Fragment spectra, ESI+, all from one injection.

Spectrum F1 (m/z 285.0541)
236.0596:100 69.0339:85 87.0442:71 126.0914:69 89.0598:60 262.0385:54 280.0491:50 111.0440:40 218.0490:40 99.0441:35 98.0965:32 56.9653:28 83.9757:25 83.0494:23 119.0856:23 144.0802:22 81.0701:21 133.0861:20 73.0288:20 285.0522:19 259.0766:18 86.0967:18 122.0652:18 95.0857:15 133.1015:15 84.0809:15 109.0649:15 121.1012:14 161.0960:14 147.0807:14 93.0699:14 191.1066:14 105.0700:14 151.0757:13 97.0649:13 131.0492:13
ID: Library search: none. No confident formula. Low-mass fragments fit 151.0757 C9H11O2+, 144.0802 C10H10N+, 133.1015 C10H13+, 126.0914 C7H12NO+, 121.1012 C9H13+, 119.0856 C9H11+, 111.0440 C6H7O2+, 109.0649 C7H9O+, 105.0700 C8H9+, 99.0441 C5H7O2+, 97.0649 C6H9O+, 95.0857 C7H11+, 93.0699 C7H9+, 89.0598 C4H9O2+, 87.0442 C4H7O2+, 84.0809 C5H10N+, 83.0494 C5H7O+, 81.0701 C6H9+, 73.0288 C3H5O2+, 69.0339 C4H5O+. Possible markers: 89.0598 (polyethylene glycol unit). Retention 184 s.

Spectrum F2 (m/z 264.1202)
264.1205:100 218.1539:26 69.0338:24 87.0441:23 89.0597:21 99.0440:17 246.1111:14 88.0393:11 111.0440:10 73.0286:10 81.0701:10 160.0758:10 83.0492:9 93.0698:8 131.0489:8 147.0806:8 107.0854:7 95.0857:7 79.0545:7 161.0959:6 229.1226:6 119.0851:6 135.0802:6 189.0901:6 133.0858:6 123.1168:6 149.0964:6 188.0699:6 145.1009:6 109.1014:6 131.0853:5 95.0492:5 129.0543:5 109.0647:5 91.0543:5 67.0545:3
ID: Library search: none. No confident formula. Mass differences fit H2O to 246.1111. Low-mass fragments fit 149.0964 C10H13O+, 135.0802 C9H11O+, 133.0858 C6H13O3+, 129.0543 C6H9O3+, 123.1168 C9H15+, 119.0851 C9H11+, 111.0440 C6H7O2+, 109.1014 C8H13+, 109.0647 C7H9O+, 107.0854 C8H11+, 99.0440 C5H7O2+, 95.0857 C7H11+, 95.0492 C6H7O+, 93.0698 C7H9+, 91.0543 C7H7+, 89.0597 C4H9O2+, 88.0393 C3H6NO2+, 87.0441 C4H7O2+, 83.0492 C5H7O+, 81.0701 C6H9+, 79.0545 C6H7+, 73.0286 C3H5O2+, 69.0338 C4H5O+, 67.0545 C5H7+. Possible markers: 133.0858 (polyethylene glycol unit), 91.0543 (benzyl or tropylium), 89.0597 (polyethylene glycol unit). Retention 184 s.

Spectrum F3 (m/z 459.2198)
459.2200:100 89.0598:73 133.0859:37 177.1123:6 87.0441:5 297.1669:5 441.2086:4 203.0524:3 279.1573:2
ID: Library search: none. Formula candidates: C20H36NaO10+ (91% of fragment height). If right, neutral C20H36O10, [M+Na]+. Assuming C20H36NaO10+: fragment formulas: 441.2086 C20H34NaO9+, 297.1669 C14H26NaO5+, 177.1123 C8H17O4+, 133.0859 C6H13O3+, 89.0598 C4H9O2+, 87.0441 C4H7O2+. Retention 191 s.

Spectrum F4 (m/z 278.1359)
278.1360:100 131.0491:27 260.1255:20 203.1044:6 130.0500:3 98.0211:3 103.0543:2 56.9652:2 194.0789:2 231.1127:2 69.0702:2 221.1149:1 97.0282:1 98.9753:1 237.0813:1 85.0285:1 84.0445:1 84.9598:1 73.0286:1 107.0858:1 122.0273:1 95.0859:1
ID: Tentative composition C13H21NNaO4+. Retention 192 s.
Assigned peaks: m/z 278.1360 C13H21NNaO4+ (precursor) | m/z 260.1255 C13H19NNaO3+ | m/z 221.1149 C11H18NaO3+ | m/z 203.1044 C11H16NaO2+ | m/z 194.0789 C8H13NNaO3+ | m/z 131.0491 C9H7O+ | m/z 130.0500 C5H8NO3+ | m/z 107.0858 C8H11+ | m/z 103.0543 C8H7+ | m/z 98.0211 C2H5NNaO2+ | m/z 97.0282 C5H5O2+ | m/z 85.0285 C4H5O2+ | m/z 84.0445 C4H6NO+ | m/z 73.0286 C3H5O2+ | m/z 69.0702 C5H9+

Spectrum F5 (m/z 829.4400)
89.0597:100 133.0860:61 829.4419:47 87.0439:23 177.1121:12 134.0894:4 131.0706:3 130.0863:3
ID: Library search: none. No confident formula. Low-mass fragments fit 133.0860 C6H13O3+, 89.0597 C4H9O2+, 87.0439 C4H7O2+. Possible markers: 133.0860 (polyethylene glycol unit), 89.0597 (polyethylene glycol unit). Retention 197 s.

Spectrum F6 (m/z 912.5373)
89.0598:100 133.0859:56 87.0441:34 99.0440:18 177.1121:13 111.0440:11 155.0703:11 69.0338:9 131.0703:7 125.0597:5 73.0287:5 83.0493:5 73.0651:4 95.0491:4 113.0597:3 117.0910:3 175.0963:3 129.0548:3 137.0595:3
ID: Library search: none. No confident formula. Low-mass fragments fit 155.0703 C8H11O3+, 133.0859 C6H13O3+, 131.0703 C6H11O3+, 125.0597 C7H9O2+, 111.0440 C6H7O2+, 99.0440 C5H7O2+, 89.0598 C4H9O2+, 87.0441 C4H7O2+, 83.0493 C5H7O+, 73.0287 C3H5O2+, 69.0338 C4H5O+. Possible markers: 133.0859 (polyethylene glycol unit), 89.0598 (polyethylene glycol unit). Retention 204 s.

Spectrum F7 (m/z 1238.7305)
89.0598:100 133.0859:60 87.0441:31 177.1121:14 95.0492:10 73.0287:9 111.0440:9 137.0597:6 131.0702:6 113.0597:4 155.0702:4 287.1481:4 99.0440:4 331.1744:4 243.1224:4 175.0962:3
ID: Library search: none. No confident formula. Low-mass fragments fit 133.0859 C6H13O3+, 131.0702 C6H11O3+, 111.0440 C6H7O2+, 95.0492 C6H7O+, 89.0598 C4H9O2+, 87.0441 C4H7O2+, 73.0287 C3H5O2+. Possible markers: 133.0859 (polyethylene glycol unit), 89.0598 (polyethylene glycol unit). Retention 210 s.

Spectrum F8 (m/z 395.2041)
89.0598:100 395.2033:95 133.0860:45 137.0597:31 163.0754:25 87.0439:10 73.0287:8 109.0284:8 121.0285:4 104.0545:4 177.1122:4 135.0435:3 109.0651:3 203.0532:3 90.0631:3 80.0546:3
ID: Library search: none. Formula candidates: C19H32NaO7+ (83% of fragment height). Low-mass fragments fit 133.0860 C6H13O3+, 109.0284 C6H5O2+, 89.0598 C4H9O2+, 87.0439 C4H7O2+, 73.0287 C3H5O2+. Possible markers: 133.0860 (polyethylene glycol unit), 89.0598 (polyethylene glycol unit). Retention 234 s.

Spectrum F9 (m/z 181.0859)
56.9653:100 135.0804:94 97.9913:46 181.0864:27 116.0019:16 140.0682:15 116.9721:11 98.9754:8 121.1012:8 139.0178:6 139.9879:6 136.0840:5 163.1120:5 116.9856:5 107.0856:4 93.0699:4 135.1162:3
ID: Likely formula C10H12O3 ([M+H]+, ion C10H13O3+). Much of the strong signal is not assigned to this ion. Retention 237 s.

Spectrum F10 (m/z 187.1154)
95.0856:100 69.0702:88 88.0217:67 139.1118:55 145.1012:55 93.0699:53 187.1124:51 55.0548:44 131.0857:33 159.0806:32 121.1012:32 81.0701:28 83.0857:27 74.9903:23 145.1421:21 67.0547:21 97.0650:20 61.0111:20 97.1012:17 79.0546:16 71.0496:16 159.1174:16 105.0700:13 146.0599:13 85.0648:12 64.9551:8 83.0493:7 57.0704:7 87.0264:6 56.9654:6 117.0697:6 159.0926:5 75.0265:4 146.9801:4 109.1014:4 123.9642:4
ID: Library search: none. No confident formula. Mass differences fit CH4S to 139.1118. Low-mass fragments fit 139.1118 C9H15O+, 97.1012 C7H13+, 97.0650 C6H9O+, 95.0856 C7H11+, 85.0648 C5H9O+, 83.0857 C6H11+, 83.0493 C5H7O+, 81.0701 C6H9+, 71.0496 C4H7O+, 69.0702 C5H9+, 67.0547 C5H7+, 57.0704 C4H9+, 55.0548 C4H7+. Retention 240 s.

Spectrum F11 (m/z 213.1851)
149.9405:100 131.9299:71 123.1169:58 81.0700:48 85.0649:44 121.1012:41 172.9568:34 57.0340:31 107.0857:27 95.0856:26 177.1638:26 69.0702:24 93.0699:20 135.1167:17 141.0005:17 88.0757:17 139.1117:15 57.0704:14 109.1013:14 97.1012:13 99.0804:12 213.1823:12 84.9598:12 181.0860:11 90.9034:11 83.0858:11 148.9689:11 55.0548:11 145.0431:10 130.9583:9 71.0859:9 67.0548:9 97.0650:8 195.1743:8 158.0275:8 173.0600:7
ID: Likely formula C13H24O2 ([M+H]+, ion C13H25O2+). Retention 241 s.
Assigned peaks: m/z 195.1743 C13H23O+ | m/z 177.1638 C13H21+ | m/z 139.1117 C9H15O+ | m/z 135.1167 C10H15+ | m/z 123.1169 C9H15+ | m/z 109.1013 C8H13+ | m/z 107.0857 C8H11+ | m/z 99.0804 C6H11O+ | m/z 97.1012 C7H13+ | m/z 97.0650 C6H9O+ | m/z 95.0856 C7H11+ | m/z 93.0699 C7H9+ | m/z 85.0649 C5H9O+ | m/z 83.0858 C6H11+ | m/z 81.0700 C6H9+ | m/z 71.0859 C5H11+ | m/z 69.0702 C5H9+ | m/z 67.0548 C5H7+ | m/z 57.0704 C4H9+ | m/z 57.0340 C3H5O+ | m/z 55.0548 C4H7+

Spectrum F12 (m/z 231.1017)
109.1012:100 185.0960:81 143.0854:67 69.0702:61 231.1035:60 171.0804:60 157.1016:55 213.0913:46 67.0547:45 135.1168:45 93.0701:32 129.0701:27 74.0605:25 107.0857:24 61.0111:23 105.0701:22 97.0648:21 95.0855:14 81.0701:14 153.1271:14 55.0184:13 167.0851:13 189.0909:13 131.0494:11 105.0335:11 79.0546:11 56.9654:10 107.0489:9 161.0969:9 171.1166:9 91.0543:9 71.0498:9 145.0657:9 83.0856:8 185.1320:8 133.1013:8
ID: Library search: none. No confident formula. Mass differences fit H2O to 213.0913, CH2O2 to 185.0960, C2H4O2 to 171.0804, C2H2O3 to 157.1016. Low-mass fragments fit 171.1166 C13H15+, 157.1016 C12H13+, 153.1271 C10H17O+, 143.0854 C11H11+, 133.1013 C10H13+, 129.0701 C10H9+, 109.1012 C8H13+, 107.0857 C8H11+, 107.0489 C7H7O+, 105.0701 C8H9+, 97.0648 C6H9O+, 95.0855 C7H11+, 93.0701 C7H9+, 91.0543 C7H7+, 83.0856 C6H11+, 81.0701 C6H9+, 79.0546 C6H7+, 74.0605 C3H8NO+, 69.0702 C5H9+, 67.0547 C5H7+, 55.0184 C3H3O+. Retention 244 s.

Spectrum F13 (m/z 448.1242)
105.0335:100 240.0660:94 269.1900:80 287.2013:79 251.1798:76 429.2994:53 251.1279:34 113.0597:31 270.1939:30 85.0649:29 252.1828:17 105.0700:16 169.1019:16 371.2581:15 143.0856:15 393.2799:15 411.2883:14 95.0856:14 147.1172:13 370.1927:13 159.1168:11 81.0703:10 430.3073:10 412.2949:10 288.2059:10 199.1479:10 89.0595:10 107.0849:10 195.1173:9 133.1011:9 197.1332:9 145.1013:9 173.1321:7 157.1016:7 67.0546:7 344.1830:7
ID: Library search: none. No confident formula. Low-mass fragments fit 173.1321 C13H17+, 159.1168 C12H15+, 157.1016 C12H13+, 147.1172 C11H15+, 145.1013 C11H13+, 143.0856 C11H11+, 133.1011 C10H13+, 113.0597 C6H9O2+, 107.0849 C8H11+, 105.0700 C8H9+, 95.0856 C7H11+, 89.0595 C4H9O2+, 85.0649 C5H9O+, 81.0703 C6H9+, 67.0546 C5H7+. Retention 244 s.

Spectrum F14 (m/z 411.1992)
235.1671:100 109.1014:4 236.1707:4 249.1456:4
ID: Tentative composition C19H32NaO8+. Retention 247 s.
Assigned peaks: m/z 235.1671 C13H24NaO2+

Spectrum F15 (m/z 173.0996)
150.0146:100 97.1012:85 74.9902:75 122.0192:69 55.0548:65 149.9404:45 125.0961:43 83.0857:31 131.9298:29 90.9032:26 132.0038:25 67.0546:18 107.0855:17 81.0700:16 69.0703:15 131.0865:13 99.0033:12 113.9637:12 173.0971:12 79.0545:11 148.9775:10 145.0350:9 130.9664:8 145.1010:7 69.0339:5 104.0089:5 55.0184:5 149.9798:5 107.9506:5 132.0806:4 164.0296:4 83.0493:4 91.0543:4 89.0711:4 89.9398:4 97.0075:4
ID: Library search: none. No confident formula. Mass differences fit CH4S to 125.0961. Low-mass fragments fit 125.0961 C8H13O+, 97.1012 C7H13+, 83.0857 C6H11+, 81.0700 C6H9+, 69.0703 C5H9+, 69.0339 C4H5O+, 67.0546 C5H7+, 55.0548 C4H7+. Retention 250 s.

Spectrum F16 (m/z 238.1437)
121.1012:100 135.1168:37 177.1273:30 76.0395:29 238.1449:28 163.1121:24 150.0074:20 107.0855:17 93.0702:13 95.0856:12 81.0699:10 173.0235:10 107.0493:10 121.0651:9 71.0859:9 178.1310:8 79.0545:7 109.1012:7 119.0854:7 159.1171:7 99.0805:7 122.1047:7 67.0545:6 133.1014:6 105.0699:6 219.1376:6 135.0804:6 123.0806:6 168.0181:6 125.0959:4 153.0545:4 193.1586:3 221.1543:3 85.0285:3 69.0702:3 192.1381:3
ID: Tentatively the lipid FA 11:3 amide of glycine (C13H19NO3, [M+H]+). Retention 250 s.
Assigned peaks: m/z 238.1449 C13H20NO3+ (precursor) | m/z 177.1273 C12H17O+ | m/z 163.1121 C11H15O+ | m/z 159.1171 C12H15+ | m/z 135.1168 C10H15+ | m/z 135.0804 C9H11O+ | m/z 133.1014 C10H13+ | m/z 123.0806 C8H11O+ | m/z 121.1012 C9H13+ | m/z 121.0651 C8H9O+ | m/z 119.0854 C9H11+ | m/z 109.1012 C8H13+ | m/z 107.0855 C8H11+ | m/z 107.0493 C7H7O+ | m/z 105.0699 C8H9+ | m/z 99.0805 C6H11O+ | m/z 95.0856 C7H11+ | m/z 93.0702 C7H9+ | m/z 81.0699 C6H9+ | m/z 79.0545 C6H7+ | m/z 76.0395 C2H6NO2+ | m/z 71.0859 C5H11+ | m/z 67.0545 C5H7+

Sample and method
Organism: Mus musculus
Mass spectrometer: Q Exactive
Extract: methanol-water (4:1)
Strain: C57BL/6N
Health: healthy
Treatment: control (no sleep deprivation)
Material: serum
Method: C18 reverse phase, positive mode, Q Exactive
Study: ONR Primary - plasma
Accession: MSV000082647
